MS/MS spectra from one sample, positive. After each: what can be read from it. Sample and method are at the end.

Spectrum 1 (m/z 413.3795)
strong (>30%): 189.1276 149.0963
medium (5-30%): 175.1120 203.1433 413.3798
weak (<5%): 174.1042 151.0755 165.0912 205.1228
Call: [M+H-H2O]+ of C29H50O2; a weak lead is alpha-Tocopherol, Cc1c(C)c2c(c(C)c1O)CCC(C)(CCCC(C)CCCC(C)CCCC(C)C)O2 or something close to it. Likely class: Prenol lipids. Retention time: 10.4 min.
Peak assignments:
- 149.0963: C10H13O+
- 175.1120: C12H15O+
- 189.1276: C13H17O+
- 203.1433: C14H19O+
- 413.3798: precursor
Candidates, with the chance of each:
- 62% alpha-Tocopherol, Cc1c(C)c2c(c(C)c1O)CCC(C)(CCCC(C)CCCC(C)CCCC(C)C)O2 as [M+H-H2O]+
- 4% 2,5,7,8-tetramethyl-2-(4,8,12-trimethyltridecyl)chromene, Cc1cc(C)c2c(c1C)OC(C)(CCCC(C)CCCC(C)CCCC(C)C)C=C2 as [M+H]+ (in silico)
- 3% 2-hexadecyl-2,5,7,8-tetramethyl-3,4-dihydrochromen-6-ol, CCCCCCCCCCCCCCCCC1(C)CCc2c(C)c(O)c(C)c(C)c2O1 as [M+H-H2O]+
- 3% Cc1cc(C)c2c(c1C)OC(C)(CCCC(C)CCCC(C)CCCC(C)C)C(O)C2 as [M+H-H2O]+
- 3% Cc1c(C)c2c(c(C)c1O)CC(C)(CCCC(C)CCCC(C)CCCC(C)C)OC2 as [M+H-H2O]+
- 25% something else

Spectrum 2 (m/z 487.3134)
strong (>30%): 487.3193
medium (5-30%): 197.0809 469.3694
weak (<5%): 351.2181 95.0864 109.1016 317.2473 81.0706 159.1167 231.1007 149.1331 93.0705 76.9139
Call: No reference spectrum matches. Formula: undetermined. Low-mass fragments fit 159.1167 C12H15+, 149.1331 C11H17+, 109.1016 C8H13+, 95.0864 C7H11+, 93.0705 C7H9+, 81.0706 C6H9+. Retention time: 10.4 min.

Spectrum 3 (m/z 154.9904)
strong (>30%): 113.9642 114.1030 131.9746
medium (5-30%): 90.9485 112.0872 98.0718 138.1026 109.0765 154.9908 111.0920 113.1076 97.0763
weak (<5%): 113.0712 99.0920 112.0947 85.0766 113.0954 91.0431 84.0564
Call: Reads as iron adduct ion (FeC4H7N2O+). This scan alone may not settle the call. Retention time: 10.3 min.

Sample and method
Species: Mus musculus
Instrument: Q Exactive
Sample metadata: extract: methanol-water (4:1); material: feces; treatment: iron-deficient diet; method: C18 reverse phase, positive ESI, Q Exactive; health: healthy; time: day 82
Study: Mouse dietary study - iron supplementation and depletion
Tags: Dietary study, iron, metals
